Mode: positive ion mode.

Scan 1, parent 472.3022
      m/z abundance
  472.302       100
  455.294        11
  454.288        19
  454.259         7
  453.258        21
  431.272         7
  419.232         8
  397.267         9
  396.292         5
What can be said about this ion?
Ion formula probably C26H43NNaO5+. This scan alone may not settle the call. RT 10.6 min.

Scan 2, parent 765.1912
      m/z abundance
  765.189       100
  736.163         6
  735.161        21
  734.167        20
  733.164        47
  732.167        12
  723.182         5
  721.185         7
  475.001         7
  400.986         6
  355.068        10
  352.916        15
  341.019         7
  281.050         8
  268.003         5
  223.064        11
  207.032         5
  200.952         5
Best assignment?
Losses from the precursor: CH4O to 733.164, C2H2O to 723.182. No formula scored well. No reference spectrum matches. RT 12.9 min.

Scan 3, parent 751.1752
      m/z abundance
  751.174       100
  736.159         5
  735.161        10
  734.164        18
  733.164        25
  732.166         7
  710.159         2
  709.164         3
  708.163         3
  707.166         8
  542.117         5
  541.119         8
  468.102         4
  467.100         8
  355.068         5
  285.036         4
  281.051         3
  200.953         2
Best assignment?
Losses from the precursor: H2O to 733.164, C2H2O to 709.164. Candidate ion formulas, none certain: C30H36N2NaO19+ (97% of fragment height). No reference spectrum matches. RT 12.9 min.

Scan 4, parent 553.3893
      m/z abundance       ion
  553.389        23 precursor
  550.631         1
  316.182         2
  315.179         5
  314.183        24
  313.180       100 C15H30NaO3S+
  312.173         3
  264.203         2
  263.198         5 C15H28NaO2+
  216.941         7
  190.943         3
  148.955         2
Identity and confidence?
Likely formula C30H58O5S ([M+Na]+, ion C30H58NaO5S+). RT 14.2 min.
Structure candidates for C30H58O5S [M+Na]+, most likely first: Didodecyl 3,3'-sulphinylbispropionate, CCCCCCCCCCCCOC(=O)CC[S+]([O-])CCC(=O)OCCCCCCCCCCCC 0.37 | none of these 0.63

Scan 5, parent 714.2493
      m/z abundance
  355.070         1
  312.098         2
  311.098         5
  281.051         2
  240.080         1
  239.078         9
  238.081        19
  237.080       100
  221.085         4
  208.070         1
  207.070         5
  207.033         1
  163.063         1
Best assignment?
Candidate ion formulas, none certain: C39H40NO12+ (97% of fragment height). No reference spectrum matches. RT 15.2 min.

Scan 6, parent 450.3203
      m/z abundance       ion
  415.303        21
  414.299        67 C26H40NO3+ (2 H2O lost)
  340.271        25
  339.268       100 C24H35O+
  321.257        85 C24H33+
  243.174        20 C17H23O+
  229.159        28 C16H21O+
  227.178        18 C17H23+
  225.164        25 C17H21+
  215.180        51 C16H23+
  211.148        32 C16H19+
  203.144        23 C14H19O+
  201.165        24 C15H21+
  187.149        24 C14H19+
  161.134        21 C12H17+
  159.119        18 C12H15+
  158.083        21 C7H12NO3+ from *C(C)CCC(=O)NCC(=O)O
  147.119        26 C11H15+
Identity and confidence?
[M+H]+ of C26H43NO5, probably Glycoursodeoxycholic acid, CC(CCC(=O)NCC(=O)O)C1CCC2C3C(O)CC4CC(O)CCC4(C)C3CCC12C. Class: Steroids and steroid derivatives. RT 10.8 min.
Structure candidates for C26H43NO5 [M+H]+, most likely first: Glycoursodeoxycholic acid, CC(CCC(=O)NCC(=O)O)C1CCC2C3C(O)CC4CC(O)CCC4(C)C3CCC12C 0.80 | glycodeoxycholic acid, CC(CCC(=O)NCC(=O)O)C1CCC2C3CCC4CC(O)CCC4(C)C3CC(O)C12C 0.03 | none of these 0.17

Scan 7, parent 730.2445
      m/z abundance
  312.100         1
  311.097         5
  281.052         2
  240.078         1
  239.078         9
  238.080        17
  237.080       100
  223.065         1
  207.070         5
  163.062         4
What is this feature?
No formula scored well. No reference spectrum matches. RT 14.4 min.

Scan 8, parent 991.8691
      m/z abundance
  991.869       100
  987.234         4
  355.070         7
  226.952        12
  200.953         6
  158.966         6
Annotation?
Likely siloxane background ion. This scan alone may not settle the call. RT 15.5 min.

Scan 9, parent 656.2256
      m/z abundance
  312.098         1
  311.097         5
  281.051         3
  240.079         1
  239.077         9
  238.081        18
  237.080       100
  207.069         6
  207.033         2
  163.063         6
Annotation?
Candidate ion formulas, none certain: C40H34NO8+ (100% of fragment height). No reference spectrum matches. RT 13.8 min.

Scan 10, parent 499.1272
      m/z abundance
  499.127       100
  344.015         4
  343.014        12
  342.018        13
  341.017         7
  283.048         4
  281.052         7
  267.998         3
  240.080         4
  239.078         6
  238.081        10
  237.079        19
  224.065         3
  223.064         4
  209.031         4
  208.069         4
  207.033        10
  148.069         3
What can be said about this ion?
Likely metal adduct ion. RT 12.4 min.

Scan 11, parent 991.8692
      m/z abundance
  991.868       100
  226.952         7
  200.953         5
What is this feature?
Likely siloxane background ion. This scan alone may not settle the call. RT 14.6 min.

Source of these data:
Source: Streptomyces
Instrument: Bruker maXis ESI Quadrupole TOF
This injection: extract: methanol, solid phase extraction; medium: YPM agar; material: agar culture extract
